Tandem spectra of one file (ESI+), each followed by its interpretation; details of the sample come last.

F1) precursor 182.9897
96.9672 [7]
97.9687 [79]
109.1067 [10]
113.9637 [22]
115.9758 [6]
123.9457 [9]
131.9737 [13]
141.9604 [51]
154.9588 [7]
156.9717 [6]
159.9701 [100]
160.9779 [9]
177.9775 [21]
Likely inorganic or metal-containing ion. Retention 94 s.

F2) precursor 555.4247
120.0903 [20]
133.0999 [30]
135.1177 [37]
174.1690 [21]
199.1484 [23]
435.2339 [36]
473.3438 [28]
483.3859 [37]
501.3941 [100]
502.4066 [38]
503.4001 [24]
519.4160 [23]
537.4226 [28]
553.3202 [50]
Neutral losses: 3 H2O to 501.3941. Low-mass fragments fit 135.1177 C10H15+. Retention 347 s.

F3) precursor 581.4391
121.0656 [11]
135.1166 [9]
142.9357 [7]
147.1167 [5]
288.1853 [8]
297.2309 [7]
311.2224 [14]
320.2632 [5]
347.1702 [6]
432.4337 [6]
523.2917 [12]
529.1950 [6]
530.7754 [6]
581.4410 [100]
Ion formula C32H62NaO7+; adduct and structure open. Another ion of the same compound would help confirm this. Retention 362 s.

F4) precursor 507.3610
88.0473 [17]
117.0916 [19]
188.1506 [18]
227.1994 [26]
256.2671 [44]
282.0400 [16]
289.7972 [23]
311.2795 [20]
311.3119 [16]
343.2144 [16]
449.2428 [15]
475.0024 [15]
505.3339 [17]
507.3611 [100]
Low-mass fragments fit 117.0916 C6H13O2+. Retention 524 s.

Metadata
Source: Homo sapiens
MS platform: maXis impact HD
Extract: 90% ethanol-water
Method: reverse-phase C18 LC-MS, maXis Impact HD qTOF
Material: stool (fecal swab)
Project: American Gut Phase 1 - Metabolomics
Keywords: human, stool, fecal, metabolome
